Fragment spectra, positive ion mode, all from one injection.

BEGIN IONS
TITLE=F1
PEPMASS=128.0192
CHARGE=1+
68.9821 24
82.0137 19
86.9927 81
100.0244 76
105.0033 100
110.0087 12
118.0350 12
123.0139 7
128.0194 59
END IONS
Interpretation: Probably not a sample metabolite as such: magnesium adduct ion, MgC3H6NO3+. tR 45 s. Collision energy 35.

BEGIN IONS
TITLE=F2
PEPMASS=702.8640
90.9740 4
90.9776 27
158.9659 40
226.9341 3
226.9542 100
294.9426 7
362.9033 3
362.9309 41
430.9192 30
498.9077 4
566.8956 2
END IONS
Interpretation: Probably not a sample metabolite as such: salt cluster ion, C10H6O16F6Na9+. tR 55 s. Collision energy 35.

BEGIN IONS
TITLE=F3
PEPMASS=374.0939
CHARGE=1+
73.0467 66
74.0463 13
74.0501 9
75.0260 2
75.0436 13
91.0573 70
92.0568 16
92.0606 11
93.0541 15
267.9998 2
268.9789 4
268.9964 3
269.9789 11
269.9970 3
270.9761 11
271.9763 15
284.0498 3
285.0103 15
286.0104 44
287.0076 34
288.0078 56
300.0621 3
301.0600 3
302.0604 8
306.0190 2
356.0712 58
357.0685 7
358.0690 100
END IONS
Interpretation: Low-mass fragments fit 93.0541 C3H9O3+, 75.0436 C3H7O2+. tR 73 s. Collision energy 35.

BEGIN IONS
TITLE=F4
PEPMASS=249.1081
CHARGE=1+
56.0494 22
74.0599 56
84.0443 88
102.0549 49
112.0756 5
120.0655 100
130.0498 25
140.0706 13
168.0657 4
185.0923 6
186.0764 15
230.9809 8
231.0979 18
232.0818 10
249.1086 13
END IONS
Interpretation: Tentatively gamma-glutamylthreonine, CC(O)C(NC(=O)CCC(N)C(=O)O)C(=O)O or a related isomer (C9H16N2O6, [M+H]+). Class: Carboxylic acids and derivatives. tR 85 s. Collision energy 35.
Peaks: 249.1086: C9H17N2O6+ precursor; 232.0818: C9H14NO6+ (loss of NH3); 231.0979: C9H15N2O5+ (loss of H2O); 186.0764: C8H12NO4+ (loss of CH5NO2); 185.0923: C8H13N2O3+ (loss of CH2O2 + H2O); 140.0706: C7H10NO2+ (loss of C2H7NO4); 130.0498: C5H8NO3+ (loss of C4H9NO3); 120.0655: C4H10NO3+ (loss of C5H7NO3); 112.0756: C6H10NO+ (loss of C3H7NO5); 102.0549: C4H8NO2+ (loss of C5H9NO4); 84.0443: C4H6NO+ (loss of C5H11NO5); 74.0599: C3H8NO+ (loss of C6H9NO5); 56.0494: C3H6N+ (loss of C6H11NO6)
Candidates for C9H16N2O6 [M+H]+, with the chance of each: gamma-glutamylthreonine, CC(O)C(NC(=O)CCC(N)C(=O)O)C(=O)O: 45%; not listed: 55%

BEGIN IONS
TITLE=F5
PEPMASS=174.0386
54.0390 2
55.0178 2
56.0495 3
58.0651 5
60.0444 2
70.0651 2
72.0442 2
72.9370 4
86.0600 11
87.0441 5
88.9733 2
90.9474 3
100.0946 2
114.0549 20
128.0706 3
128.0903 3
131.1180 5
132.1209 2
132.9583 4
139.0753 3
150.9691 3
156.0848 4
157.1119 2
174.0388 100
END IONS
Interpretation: Ion formula C5H5N5NaO+; adduct and structure open. Another ion of the same compound would help confirm this. tR 86 s. Collision energy 35.

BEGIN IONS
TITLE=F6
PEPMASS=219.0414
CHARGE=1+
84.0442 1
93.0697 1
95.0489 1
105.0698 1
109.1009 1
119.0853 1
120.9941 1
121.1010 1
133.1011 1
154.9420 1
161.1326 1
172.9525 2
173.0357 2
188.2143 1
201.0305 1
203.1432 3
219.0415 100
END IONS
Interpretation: Mass differences fit H2O to 201.0305, CH2O2 to 173.0357. Low-mass fragments fit 105.0698 C8H9+, 95.0489 C6H7O+, 93.0697 C7H9+, 84.0442 C4H6NO+. Possible markers: 84.0442 (glutamate or glutamine fragment). tR 124 s. Collision energy 35.

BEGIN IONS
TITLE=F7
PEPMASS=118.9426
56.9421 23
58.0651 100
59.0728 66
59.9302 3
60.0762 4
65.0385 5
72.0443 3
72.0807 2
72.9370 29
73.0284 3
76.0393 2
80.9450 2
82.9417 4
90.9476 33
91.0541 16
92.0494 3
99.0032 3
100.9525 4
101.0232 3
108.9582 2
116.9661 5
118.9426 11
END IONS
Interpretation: Probably not a sample metabolite as such: iron adduct ion, FeCH3O3+. A better scan would help confirm this. tR 226 s. Collision energy 35.

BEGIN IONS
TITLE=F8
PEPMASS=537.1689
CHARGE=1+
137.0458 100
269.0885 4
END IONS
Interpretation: Ion formula C20H25N8O10+; adduct and structure open. Class: Purine nucleosides. tR 238 s. Collision energy 35.
Peaks: 137.0458: C5H5N4O+
Candidates for C10H12N4O5 [2M+H]+, with the chance of each: Inosine, O=c1nc[nH]c2c1ncn2C1OC(CO)C(O)C1O: 30%; not listed: 70%

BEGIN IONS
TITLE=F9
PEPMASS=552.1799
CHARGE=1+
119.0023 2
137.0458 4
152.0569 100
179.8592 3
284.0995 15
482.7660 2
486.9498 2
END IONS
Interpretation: Not annotated. tR 239 s. Collision energy 35.

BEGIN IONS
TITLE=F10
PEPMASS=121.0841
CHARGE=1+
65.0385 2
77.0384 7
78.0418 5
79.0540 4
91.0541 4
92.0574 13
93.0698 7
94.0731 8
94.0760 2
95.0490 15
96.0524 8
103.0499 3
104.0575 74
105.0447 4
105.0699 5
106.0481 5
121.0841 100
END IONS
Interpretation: Mass differences fit NH3 to 104.0575, HCN to 94.0731. tR 283 s. Collision energy 35.

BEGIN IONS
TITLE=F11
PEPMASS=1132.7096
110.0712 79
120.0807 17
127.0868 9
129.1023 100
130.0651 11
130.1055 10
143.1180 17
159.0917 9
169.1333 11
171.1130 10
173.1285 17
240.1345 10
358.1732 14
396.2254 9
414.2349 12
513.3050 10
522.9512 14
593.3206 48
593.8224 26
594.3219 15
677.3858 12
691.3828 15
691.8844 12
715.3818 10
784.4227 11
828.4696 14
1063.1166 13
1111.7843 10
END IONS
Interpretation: Low-mass fragments fit 173.1285 C8H17N2O2+, 171.1130 C8H15N2O2+, 169.1333 C9H17N2O+, 159.0917 C10H11N2+, 143.1180 C7H15N2O+, 130.0651 C9H8N+, 129.1023 C6H13N2O+, 127.0868 C6H11N2O+, 120.0807 C8H10N+, 110.0712 C5H8N3+. Possible markers: 120.0807 (phenylalanine immonium), 110.0712 (histidine immonium). The spectrum may be mixed. tR 320 s. Collision energy 35.

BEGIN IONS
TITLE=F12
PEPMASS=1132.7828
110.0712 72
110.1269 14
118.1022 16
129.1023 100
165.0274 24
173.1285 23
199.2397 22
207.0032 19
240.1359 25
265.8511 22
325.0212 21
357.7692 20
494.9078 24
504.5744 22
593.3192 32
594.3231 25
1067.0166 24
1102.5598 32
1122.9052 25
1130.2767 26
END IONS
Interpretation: Low-mass fragments fit 173.1285 C8H17N2O2+, 129.1023 C6H13N2O+, 110.0712 C5H8N3+. Possible markers: 110.0712 (histidine immonium). The spectrum may be mixed. tR 323 s. Collision energy 35.

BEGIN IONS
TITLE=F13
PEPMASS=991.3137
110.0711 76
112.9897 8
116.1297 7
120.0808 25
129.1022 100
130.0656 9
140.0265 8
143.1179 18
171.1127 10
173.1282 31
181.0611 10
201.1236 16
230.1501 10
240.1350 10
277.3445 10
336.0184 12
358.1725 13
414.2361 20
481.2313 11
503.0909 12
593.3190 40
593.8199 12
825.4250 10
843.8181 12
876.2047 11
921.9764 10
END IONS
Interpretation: Low-mass fragments fit 173.1282 C8H17N2O2+, 171.1127 C8H15N2O2+, 143.1179 C7H15N2O+, 130.0656 C9H8N+, 129.1022 C6H13N2O+, 120.0808 C8H10N+, 110.0711 C5H8N3+. Possible markers: 120.0808 (phenylalanine immonium), 110.0711 (histidine immonium). The spectrum may be mixed. tR 324 s. Collision energy 35.

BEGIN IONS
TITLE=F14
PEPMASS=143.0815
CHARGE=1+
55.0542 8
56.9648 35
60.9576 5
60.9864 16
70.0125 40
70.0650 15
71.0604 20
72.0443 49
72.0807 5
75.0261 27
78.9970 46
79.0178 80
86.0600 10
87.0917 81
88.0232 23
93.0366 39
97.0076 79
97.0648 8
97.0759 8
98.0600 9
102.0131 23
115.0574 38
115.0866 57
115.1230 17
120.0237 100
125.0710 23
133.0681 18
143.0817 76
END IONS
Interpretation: Ion formula C6H11N2O2+; adduct and structure open. Some main peaks are unassigned, so the spectrum may be mixed. The spectrum may be mixed. tR 361 s. Collision energy 35.

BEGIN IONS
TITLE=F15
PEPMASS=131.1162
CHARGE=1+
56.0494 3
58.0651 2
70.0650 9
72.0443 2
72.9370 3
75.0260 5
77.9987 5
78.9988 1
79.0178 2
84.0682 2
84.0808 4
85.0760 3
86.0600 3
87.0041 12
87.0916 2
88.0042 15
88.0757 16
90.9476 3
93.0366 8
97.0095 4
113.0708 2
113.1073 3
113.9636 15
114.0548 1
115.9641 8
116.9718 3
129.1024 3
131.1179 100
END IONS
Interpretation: Low-mass fragments fit 129.1024 C6H13N2O+, 113.1073 C6H13N2+, 88.0757 C4H10NO+, 87.0916 C4H11N2+, 86.0600 C4H8NO+, 85.0760 C4H9N2+, 84.0808 C5H10N+, 72.0443 C3H6NO+, 70.0650 C4H8N+, 58.0651 C3H8N+, 56.0494 C3H6N+. Possible markers: 84.0808 (lysine or pipecolate immonium), 70.0650 (proline immonium). tR 368 s. Collision energy 35.

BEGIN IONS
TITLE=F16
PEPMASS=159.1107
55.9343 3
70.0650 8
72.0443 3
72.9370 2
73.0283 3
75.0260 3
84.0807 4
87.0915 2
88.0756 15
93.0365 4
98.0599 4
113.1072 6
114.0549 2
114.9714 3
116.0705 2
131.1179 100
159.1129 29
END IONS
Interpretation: Likely formula C7H14N2O2 ([M+H]+, ion C7H15N2O2+). tR 369 s. Collision energy 35.
Peaks: 159.1129: C7H15N2O2+ precursor; 131.1179: C6H15N2O+ (loss of CO); 113.1072: C6H13N2+ (loss of CH2O2); 98.0599: C5H8NO+ (loss of C2H7NO); 88.0756: C4H10NO+ (loss of C3H5NO); 70.0650: C4H8N+ (loss of C3H7NO2)

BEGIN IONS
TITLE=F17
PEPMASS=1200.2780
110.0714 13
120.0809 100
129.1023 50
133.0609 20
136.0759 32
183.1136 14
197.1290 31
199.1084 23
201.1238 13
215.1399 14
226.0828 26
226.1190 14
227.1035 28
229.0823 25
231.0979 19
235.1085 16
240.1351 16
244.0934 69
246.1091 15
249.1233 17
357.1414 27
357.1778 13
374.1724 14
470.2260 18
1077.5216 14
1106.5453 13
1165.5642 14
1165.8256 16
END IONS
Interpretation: Low-mass fragments fit 136.0759 C8H10NO+, 129.1023 C6H13N2O+, 120.0809 C8H10N+, 110.0714 C5H8N3+. Possible markers: 136.0759 (tyrosine immonium), 120.0809 (phenylalanine immonium). The spectrum may be mixed. tR 369 s. Collision energy 35.

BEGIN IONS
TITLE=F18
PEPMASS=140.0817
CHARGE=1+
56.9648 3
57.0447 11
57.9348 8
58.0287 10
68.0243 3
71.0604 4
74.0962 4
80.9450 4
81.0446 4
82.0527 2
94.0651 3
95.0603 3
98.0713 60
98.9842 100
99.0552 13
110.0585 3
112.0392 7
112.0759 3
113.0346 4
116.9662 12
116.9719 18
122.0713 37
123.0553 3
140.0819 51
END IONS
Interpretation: Likely formula C6H9N3O ([M+H]+, ion C6H10N3O+). tR 372 s. Collision energy 35.

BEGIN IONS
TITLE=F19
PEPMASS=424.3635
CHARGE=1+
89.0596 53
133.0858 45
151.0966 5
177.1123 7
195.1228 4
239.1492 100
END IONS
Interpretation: [M+NH4]+ of C22H46O6; probably Laureth-5, CCCCCCCCCCCCOCCOCCOCCOCCOCCO or a near isomer. Class: Organooxygen compounds. tR 578 s. Collision energy 35.
Peaks: 239.1492: C10H23O6+ (loss of C12H27N); 195.1228: C8H19O5+; 151.0966: C6H15O4+
Candidates for C22H46O6 [M+NH4]+, with the chance of each: Laureth-5, CCCCCCCCCCCCOCCOCCOCCOCCOCCO: 48%; CCCCCCCCCCC(C)OCCOCCOCCOCCOCCO: 17%; CCCCCCCCCC(CC)OCCOCCOCCOCCOCCO: 9%; CCCCCCCC(CCCC)OCCOCCOCCOCCOCCO: 4%; not listed: 22%

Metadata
Species: Homo sapiens
MS platform: Thermo Orbitrap Fusion Lumos Tribrid
Material: pre-infusion CD19 CAR-T cells
Clinical group: leukemia
Method: reversed-phase positive mode
Sample metadata: sample source: CAR-T cells; outcome: Long term responders
Title: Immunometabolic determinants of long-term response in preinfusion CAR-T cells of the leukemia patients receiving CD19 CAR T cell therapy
